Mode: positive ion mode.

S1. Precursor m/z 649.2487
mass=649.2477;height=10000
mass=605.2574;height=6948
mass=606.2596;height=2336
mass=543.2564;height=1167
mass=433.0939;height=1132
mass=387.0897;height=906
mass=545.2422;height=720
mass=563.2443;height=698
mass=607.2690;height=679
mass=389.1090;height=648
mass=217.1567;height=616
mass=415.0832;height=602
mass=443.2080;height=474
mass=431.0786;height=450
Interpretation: Best ion formula, uncertain: C30H42NaO14+. This ion alone may not settle the call. (p = 0.68). Elutes at 5.2 min.
Peak assignments: m/z 649.2477 C30H42NaO14+ precursor; m/z 605.2574 C29H42NaO12+ (CO2 lost); m/z 543.2564 C28H40NaO9+; m/z 389.1090 C16H21O11+

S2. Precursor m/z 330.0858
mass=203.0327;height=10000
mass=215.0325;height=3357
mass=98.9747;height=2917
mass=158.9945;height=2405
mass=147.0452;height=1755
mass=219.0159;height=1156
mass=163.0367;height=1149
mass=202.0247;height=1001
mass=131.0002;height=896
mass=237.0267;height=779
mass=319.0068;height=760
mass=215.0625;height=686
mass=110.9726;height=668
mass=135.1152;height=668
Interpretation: Formula: undetermined. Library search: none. Elutes at 5.2 min.

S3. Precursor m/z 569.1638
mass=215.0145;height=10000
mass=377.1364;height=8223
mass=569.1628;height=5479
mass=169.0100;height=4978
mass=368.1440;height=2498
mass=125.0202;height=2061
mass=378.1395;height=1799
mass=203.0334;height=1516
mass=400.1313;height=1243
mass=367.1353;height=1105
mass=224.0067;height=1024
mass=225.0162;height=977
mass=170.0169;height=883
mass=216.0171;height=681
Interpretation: Tentatively CC(=CCOc1c2ccoc2cc2oc(=O)ccc12)CCC(OC(=O)CC(O)(CC(=O)O)C(=O)O)C(C)(C)O (C27H30O12, [M+Na]+). This ion alone may not settle the call. (p = 0.58). Elutes at 5.3 min.
Peak assignments: m/z 569.1628 C27H30NaO12+ precursor; m/z 215.0145 C6H8NaO7+; m/z 203.0334 C11H7O4+; m/z 169.0100 C5H6NaO5+; m/z 125.0202 C4H6NaO3+

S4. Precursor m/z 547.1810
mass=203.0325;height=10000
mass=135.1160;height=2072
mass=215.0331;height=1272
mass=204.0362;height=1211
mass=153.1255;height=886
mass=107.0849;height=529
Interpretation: Tentatively CC(=CCOc1c2ccoc2cc2oc(=O)ccc12)CCC(OC(=O)CC(O)(CC(=O)O)C(=O)O)C(C)(C)O (C27H30O12, [M+H]+). Likely class: Coumarins and derivatives. (p = 0.64). Elutes at 5.3 min.
Peak assignments: m/z 215.0331 C12H7O4+; m/z 203.0325 C11H7O4+; m/z 153.1255 C10H17O+; m/z 135.1160 C10H15+; m/z 107.0849 C8H11+
Candidates for C27H30O12 [M+H]+, with the chance of each: 64% CC(=CCOc1c2ccoc2cc2oc(=O)ccc12)CCC(OC(=O)CC(O)(CC(=O)O)C(=O)O)C(C)(C)O; 36% other

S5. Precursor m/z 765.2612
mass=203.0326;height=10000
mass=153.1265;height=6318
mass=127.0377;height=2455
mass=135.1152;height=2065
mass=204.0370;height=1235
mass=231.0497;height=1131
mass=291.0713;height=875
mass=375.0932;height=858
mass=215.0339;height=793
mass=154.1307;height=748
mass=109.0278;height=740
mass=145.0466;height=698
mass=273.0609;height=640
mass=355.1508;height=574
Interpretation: Best ion formula, uncertain: C36H45O18+. (p = 0.54). Elutes at 5.3 min.
Peak assignments: m/z 375.0932 C15H19O11+; m/z 355.1508 C21H23O5+; m/z 291.0713 C11H15O9+; m/z 273.0609 C11H13O8+; m/z 231.0497 C9H11O7+; m/z 215.0339 C12H7O4+; m/z 203.0326 C11H7O4+; m/z 153.1265 C10H17O+; m/z 135.1152 C10H15+; m/z 127.0377 C6H7O3+; m/z 109.0278 C6H5O2+

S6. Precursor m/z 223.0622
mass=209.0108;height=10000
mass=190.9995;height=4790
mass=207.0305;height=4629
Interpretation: Reads as iron adduct ion (FeC7H19O4+). (p = 0.79). Elutes at 5.4 min.

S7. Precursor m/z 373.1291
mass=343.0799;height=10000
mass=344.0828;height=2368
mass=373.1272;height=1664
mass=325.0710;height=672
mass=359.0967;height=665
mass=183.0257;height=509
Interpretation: C20H21O7+; most likely C20H20O7 as [M+H]+. No structure assigned. (p = 0.77). Elutes at 6.1 min.
Peak assignments: m/z 373.1272 C20H21O7+ precursor; m/z 343.0799 C18H15O7+ (C2H6 lost); m/z 325.0710 C18H13O6+ (C2H8O lost); m/z 183.0257 C8H7O5+
Candidates for C20H20O7 [M+H]+, with the chance of each: 30% Sinensetin, COc1ccc(-c2cc(=O)c3c(OC)c(OC)c(OC)cc3o2)cc1OC; 7% Tangeritin, COc1ccc(-c2cc(=O)c3c(OC)c(OC)c(OC)c(OC)c3o2)cc1; 63% other

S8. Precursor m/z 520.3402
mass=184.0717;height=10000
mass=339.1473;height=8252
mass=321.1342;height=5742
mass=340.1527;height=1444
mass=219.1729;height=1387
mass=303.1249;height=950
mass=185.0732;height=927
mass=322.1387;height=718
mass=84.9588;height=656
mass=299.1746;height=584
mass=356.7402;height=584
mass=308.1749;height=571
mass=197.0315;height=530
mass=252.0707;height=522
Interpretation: C26H51NO7P+; most likely C26H50NO7P as [M+H]+. No structure assigned. Likely class: Glycerophospholipids. A better scan would help confirm this. (p = 0.90). Elutes at 6.7 min.
Peak assignments: m/z 299.1746 C16H28O3P+; m/z 219.1729 C15H23O+; m/z 184.0717 C5H15NO4P+

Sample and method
Source given for the study: food metagenome
Instrument: maXis
Study design: Untargeted LC-MS/MS profiling of many fruit, vegetable and mixed food items from the Global FoodOmics project, each extracted with ethanol. The design is a catalogue of different foods, with blanks and standard mixes.
Preparation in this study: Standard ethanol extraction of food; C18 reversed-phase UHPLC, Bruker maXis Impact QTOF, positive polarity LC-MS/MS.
Method: C18 UHPLC, positive mode, maXis Impact
Extract: ethanol
Material: Grapefruit_raw
Data set: GFOP - Food - plate26 fruit/veg mixed
